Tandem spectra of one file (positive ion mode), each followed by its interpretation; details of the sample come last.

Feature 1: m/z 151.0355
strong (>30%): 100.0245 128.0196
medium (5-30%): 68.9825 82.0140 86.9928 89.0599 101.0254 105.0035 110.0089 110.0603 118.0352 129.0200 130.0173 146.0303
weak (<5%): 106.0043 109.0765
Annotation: Likely magnesium adduct ion: MgC5H7N2O2+. Retention 4.9 min.

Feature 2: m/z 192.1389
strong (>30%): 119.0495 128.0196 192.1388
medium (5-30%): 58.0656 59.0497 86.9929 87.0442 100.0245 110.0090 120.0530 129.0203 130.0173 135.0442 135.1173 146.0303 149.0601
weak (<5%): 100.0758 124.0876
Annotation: Ion formula probably C12H18NO+. Much of the strong signal is not assigned to this ion. Retention 4.9 min.

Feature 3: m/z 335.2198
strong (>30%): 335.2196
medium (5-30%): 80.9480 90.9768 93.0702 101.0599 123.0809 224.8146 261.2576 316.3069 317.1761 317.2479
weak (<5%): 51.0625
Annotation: Ion formula probably C18H32NaO4+. This scan alone may not settle the call. Retention 4.9 min.

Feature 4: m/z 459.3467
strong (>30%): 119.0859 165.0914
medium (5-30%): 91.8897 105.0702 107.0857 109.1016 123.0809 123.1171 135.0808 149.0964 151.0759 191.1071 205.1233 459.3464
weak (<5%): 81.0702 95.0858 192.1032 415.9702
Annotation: Ion formula probably C29H47O4+. This scan alone may not settle the call. Retention 4.9 min.
Chance of each structure for C29H46O4 [M+H]+: 0.08 CC(=CCCC(C)CCCC(C)CCCC1(C)CCc2c(C)c(O)c(C)c(C)c2O1)C(=O)O (in silico); 0.05 Cc1c(C)c2c(c(C=O)c1O)CCC(C)(C(=O)CCC(C)CCCC(C)CCCC(C)C)O2; 0.87 not listed
Peaks: 459.3464 C29H47O4+ precursor; 205.1233 C13H17O2+; 191.1071 C12H15O2+; 165.0914 C10H13O2+; 151.0759 C9H11O2+; 149.0964 C10H13O+; 135.0808 C9H11O+; 123.1171 C9H15+; 123.0809 C8H11O+; 119.0859 C9H11+; 109.1016 C8H13+; 107.0857 C8H11+; 105.0702 C8H9+; 95.0858 C7H11+; 81.0702 C6H9+

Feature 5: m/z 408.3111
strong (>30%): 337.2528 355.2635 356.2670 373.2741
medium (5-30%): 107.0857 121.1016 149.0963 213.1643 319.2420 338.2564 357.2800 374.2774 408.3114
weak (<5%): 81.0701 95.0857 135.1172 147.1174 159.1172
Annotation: [M+NH4]+ of C24H38O4; a weak lead is 7alpha-hydroxy-3-oxo-5beta-cholan-24-oate, CC(CCC(=O)O)C1CCC2C3C(O)CC4CC(=O)CCC4(C)C3CCC12C or something close to it. Retention 5.0 min.
Chance of each structure for C24H38O4 [M+NH4]+: 0.42 7alpha-hydroxy-3-oxo-5beta-cholan-24-oate, CC(CCC(=O)O)C1CCC2C3C(O)CC4CC(=O)CCC4(C)C3CCC12C; 0.24 12alpha-hydroxy-3-oxo-5beta-cholan-24-oate, CC(CCC(=O)O)C1CCC2C3CCC4CC(=O)CCC4(C)C3CC(O)C12C; 0.06 3beta-Hydroxy-11-oxo-5beta-cholan-24-oic Acid, CC(CCC(=O)O)C1CCC2C3CCC4CC(O)CCC4(C)C3C(=O)CC12C; 0.05 CC(CCC(=O)O)C1CCC2C3CC(=O)C4CC(O)CCC4(C)C3CCC12C; 0.23 not listed
Peaks: 408.3114 C24H42NO4+ precursor; 373.2741 C24H37O3+; 355.2635 C24H35O2+; 337.2528 C24H33O+; 319.2420 C24H31+; 213.1643 C16H21+; 159.1172 C12H15+; 149.0963 C10H13O+; 147.1174 C11H15+; 135.1172 C10H15+; 121.1016 C9H13+; 107.0857 C8H11+; 95.0857 C7H11+; 81.0701 C6H9+

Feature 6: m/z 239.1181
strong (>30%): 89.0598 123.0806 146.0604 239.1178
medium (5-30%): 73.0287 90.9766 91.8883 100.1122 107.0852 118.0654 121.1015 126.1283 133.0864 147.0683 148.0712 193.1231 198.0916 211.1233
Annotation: Ion formula probably C15H15N2O+. This scan alone may not settle the call. Retention 5.0 min.

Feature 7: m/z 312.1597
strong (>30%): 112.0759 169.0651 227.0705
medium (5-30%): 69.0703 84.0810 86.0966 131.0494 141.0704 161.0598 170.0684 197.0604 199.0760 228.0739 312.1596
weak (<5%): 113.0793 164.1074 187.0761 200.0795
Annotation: Likely Piperettine, O=C(C=CC=CC=Cc1ccc2c(c1)OCO2)N1CCCCC1 (C19H21NO3, [M+H]+). Retention 5.0 min.
Chance of each structure for C19H21NO3 [M+H]+: 0.72 Piperettine, O=C(C=CC=CC=Cc1ccc2c(c1)OCO2)N1CCCCC1; 0.28 not listed
Peaks: 312.1596 C19H22NO3+ precursor; 227.0705 C14H11O3+; 199.0760 C13H11O2+; 197.0604 C13H9O2+; 169.0651 C12H9O+; 164.1074 C10H14NO+; 161.0598 C10H9O2+; 141.0704 C11H9+; 131.0494 C9H7O+; 112.0759 C6H10NO+; 86.0966 C5H12N+; 84.0810 C5H10N+ tetrahydropyridinium (piperidine type); 69.0703 C5H9+

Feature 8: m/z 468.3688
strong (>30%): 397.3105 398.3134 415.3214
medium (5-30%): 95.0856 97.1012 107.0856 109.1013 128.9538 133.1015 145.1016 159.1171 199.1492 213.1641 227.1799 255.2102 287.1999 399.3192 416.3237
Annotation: Likely trihydroxycholestanoic acid, CC(CCCC(C)C1CCC2C3C(O)CC4CC(O)CCC4(C)C3CC(O)C12C)C(=O)O (C27H46O5, [M+NH4]+). Retention 5.0 min.
Chance of each structure for C27H46O5 [M+NH4]+: 0.75 trihydroxycholestanoic acid, CC(CCCC(C)C1CCC2C3C(O)CC4CC(O)CCC4(C)C3CC(O)C12C)C(=O)O; 0.03 CC(CCCC(C)C1CC(O)C2C3C(O)CC4CC(O)CCC4(C)C3CCC12C)C(=O)O; 0.22 not listed
Peaks: 415.3214 C27H43O3+; 397.3105 C27H41O2+; 227.1799 C17H23+; 213.1641 C16H21+; 199.1492 C15H19+; 159.1171 C12H15+; 145.1016 C11H13+; 133.1015 C10H13+; 109.1013 C8H13+; 107.0856 C8H11+; 97.1012 C7H13+; 95.0856 C7H11+

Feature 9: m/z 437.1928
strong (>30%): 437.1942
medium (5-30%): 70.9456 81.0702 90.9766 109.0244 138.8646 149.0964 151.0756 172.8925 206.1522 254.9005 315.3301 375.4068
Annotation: Ion formula probably C24H30NaO6+. This scan alone may not settle the call. Retention 5.0 min.

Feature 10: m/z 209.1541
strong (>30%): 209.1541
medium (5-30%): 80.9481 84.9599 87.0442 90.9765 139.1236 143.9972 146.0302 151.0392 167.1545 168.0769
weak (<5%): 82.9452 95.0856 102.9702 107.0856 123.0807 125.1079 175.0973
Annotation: Ion formula probably C13H21O2+. This scan alone may not settle the call. Retention 5.0 min.

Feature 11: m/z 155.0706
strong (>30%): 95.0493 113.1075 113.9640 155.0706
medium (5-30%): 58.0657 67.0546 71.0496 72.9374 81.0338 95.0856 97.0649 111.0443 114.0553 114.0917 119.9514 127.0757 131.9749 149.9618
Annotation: C8H11O3+; most likely C8H10O3 as [M+H]+. No structure assigned. Retention 5.1 min.
Peaks: 155.0706 C8H11O3+ precursor; 127.0757 C7H11O2+; 111.0443 C6H7O2+; 97.0649 C6H9O+; 95.0493 C6H7O+; 81.0338 C5H5O+; 71.0496 C4H7O+; 67.0546 C5H7+

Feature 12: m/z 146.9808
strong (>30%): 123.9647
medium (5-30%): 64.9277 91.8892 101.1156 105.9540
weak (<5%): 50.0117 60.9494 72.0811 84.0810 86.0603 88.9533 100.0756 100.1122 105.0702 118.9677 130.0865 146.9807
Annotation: Likely inorganic or metal-containing ion. Retention 5.1 min.

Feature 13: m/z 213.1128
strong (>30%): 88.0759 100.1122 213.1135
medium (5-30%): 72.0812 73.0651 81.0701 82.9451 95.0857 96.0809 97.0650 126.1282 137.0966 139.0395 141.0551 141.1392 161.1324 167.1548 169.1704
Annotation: Ion formula probably C11H17O4+. This scan alone may not settle the call. Much of the strong signal is not assigned to this ion. Retention 5.1 min.

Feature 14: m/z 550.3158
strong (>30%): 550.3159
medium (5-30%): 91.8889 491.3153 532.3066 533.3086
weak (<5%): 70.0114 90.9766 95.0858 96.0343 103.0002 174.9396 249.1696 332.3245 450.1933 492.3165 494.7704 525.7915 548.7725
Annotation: Ion formula probably C31H45NNaO6+. This scan alone may not settle the call. Retention 5.1 min.

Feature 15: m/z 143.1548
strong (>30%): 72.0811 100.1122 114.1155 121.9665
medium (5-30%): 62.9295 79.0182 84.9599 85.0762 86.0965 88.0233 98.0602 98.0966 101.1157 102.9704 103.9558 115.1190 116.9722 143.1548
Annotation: C8H19N2+; most likely C8H18N2 as [M+H]+. No structure assigned. Retention 5.1 min.
Peaks: 143.1548 C8H19N2+ precursor; 100.1122 C6H14N+; 98.0966 C6H12N+; 86.0965 C5H12N+; 85.0762 C4H9N2+; 72.0811 C4H10N+

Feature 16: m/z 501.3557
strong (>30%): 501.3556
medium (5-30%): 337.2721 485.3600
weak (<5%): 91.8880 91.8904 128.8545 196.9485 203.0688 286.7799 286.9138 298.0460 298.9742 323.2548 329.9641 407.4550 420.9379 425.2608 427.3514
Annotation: The ion is C29H50NaO5+. This ion alone may not settle the call. Retention 5.1 min.

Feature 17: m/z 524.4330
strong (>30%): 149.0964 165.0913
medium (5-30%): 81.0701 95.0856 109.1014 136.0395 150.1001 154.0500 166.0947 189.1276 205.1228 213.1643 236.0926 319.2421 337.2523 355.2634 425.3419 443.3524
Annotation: Ion formula probably C31H58NO5+. This scan alone may not settle the call. Retention 5.1 min.
Peaks: 443.3524 C29H47O3+; 425.3419 C29H45O2+; 213.1643 C16H21+; 205.1228 C13H17O2+; 189.1276 C13H17O+; 165.0913 C10H13O2+; 154.0500 C7H8NO3+; 149.0964 C10H13O+; 109.1014 C8H13+; 95.0856 C7H11+; 81.0701 C6H9+

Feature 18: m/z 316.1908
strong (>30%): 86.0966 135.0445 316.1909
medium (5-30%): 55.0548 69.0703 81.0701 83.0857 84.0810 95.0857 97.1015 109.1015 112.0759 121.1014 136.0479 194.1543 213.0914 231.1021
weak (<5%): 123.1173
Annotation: Likely piperettine, O=C(CCCCC=Cc1ccc2c(c1)OCO2)N1CCCCC1 (C19H25NO3, [M+H]+). Retention 5.1 min.
Chance of each structure for C19H25NO3 [M+H]+: 0.77 piperettine, O=C(CCCCC=Cc1ccc2c(c1)OCO2)N1CCCCC1; 0.23 not listed
Peaks: 316.1909 C19H26NO3+ precursor; 231.1021 C14H15O3+; 213.0914 C14H13O2+; 194.1543 C12H20NO+; 135.0445 C8H7O2+; 123.1173 C9H15+; 121.1014 C9H13+; 112.0759 C6H10NO+; 109.1015 C8H13+; 97.1015 C7H13+; 95.0857 C7H11+; 86.0966 C5H12N+; 84.0810 C5H10N+ tetrahydropyridinium (piperidine type); 83.0857 C6H11+; 81.0701 C6H9+; 69.0703 C5H9+; 55.0548 C4H7+

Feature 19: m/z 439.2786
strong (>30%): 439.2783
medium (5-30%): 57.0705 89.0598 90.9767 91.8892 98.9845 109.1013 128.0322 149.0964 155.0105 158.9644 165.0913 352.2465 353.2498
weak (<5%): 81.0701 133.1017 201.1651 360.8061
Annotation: C21H40N2NaO6+; most likely C21H40N2O6 as [M+Na]+. No structure assigned. This scan alone may not settle the call. Retention 5.2 min.
Peaks: 439.2783 C21H40N2NaO6+ precursor; 352.2465 C18H35NNaO4+; 201.1651 C15H21+; 165.0913 C10H13O2+; 149.0964 C10H13O+; 133.1017 C10H13+; 128.0322 C3H7NNaO3+; 109.1013 C8H13+; 81.0701 C6H9+; 57.0705 C4H9+

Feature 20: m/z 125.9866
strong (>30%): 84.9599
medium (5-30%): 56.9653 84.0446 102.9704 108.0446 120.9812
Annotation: Likely calcium adduct ion: CaC3H4NO2+. Retention 5.2 min.

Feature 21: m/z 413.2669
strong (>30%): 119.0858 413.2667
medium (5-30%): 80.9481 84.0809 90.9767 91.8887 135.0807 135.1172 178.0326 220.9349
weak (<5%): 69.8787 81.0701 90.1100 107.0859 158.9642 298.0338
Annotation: Low-mass fragments fit 135.1172 C10H15+, 135.0807 C9H11O+, 119.0858 C9H11+, 107.0859 C8H11+, 84.0809 C5H10N+, 81.0701 C6H9+. Retention 5.2 min.

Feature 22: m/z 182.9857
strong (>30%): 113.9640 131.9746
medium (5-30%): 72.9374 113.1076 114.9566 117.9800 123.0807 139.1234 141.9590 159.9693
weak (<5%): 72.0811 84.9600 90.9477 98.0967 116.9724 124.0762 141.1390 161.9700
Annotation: Likely inorganic or metal-containing ion. Retention 5.2 min.

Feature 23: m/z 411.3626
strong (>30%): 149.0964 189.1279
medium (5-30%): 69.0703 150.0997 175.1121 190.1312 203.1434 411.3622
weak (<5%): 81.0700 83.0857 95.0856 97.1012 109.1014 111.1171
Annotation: [M+H]+ of C29H46O; a weak lead is CC(C)=CCCC(C)CCCC(C)=CCCC1(C)CCc2cc(C)c(C)c(C)c2O1 or something close to it. Retention 5.2 min.
Chance of each structure: 0.09 CC(C)=CCCC(C)CCCC(C)=CCCC1(C)CCc2cc(C)c(C)c(C)c2O1 as [M+H]+; 0.06 CC(C)=CCCC(C)CCCC(C)CCCC1(C)CCc2c(C)c(O)c(C)c(C)c2O1 as [M+H-H2O]+; 0.03 CC(C)=CCCC(C)CCCC(C)=CCCC1(C)CCc2c(C)cc(C)c(C)c2O1 as [M+H]+ (in silico); 0.82 not listed
Peaks: 411.3622 C29H47O+ precursor; 203.1434 C14H19O+; 189.1279 C13H17O+; 175.1121 C12H15O+; 149.0964 C10H13O+; 69.0703 C5H9+

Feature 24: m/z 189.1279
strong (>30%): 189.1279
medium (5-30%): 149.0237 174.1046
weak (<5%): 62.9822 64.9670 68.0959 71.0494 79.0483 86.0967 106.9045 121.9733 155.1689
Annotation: Low-mass fragments fit 71.0494 C4H7O+. Retention 5.2 min.

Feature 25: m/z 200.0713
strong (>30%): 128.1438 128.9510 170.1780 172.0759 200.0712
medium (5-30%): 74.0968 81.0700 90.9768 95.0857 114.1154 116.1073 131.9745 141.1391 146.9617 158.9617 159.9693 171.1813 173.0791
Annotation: Mass differences fit CO to 172.0759. Retention 5.2 min.

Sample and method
Sample origin: Homo sapiens
Instrument: Q Exactive
Preparation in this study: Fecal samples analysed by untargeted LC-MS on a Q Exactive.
Clinical group: inflammatory bowel disease
Material: feces
Title: IBD Stool Samples Metabolomics
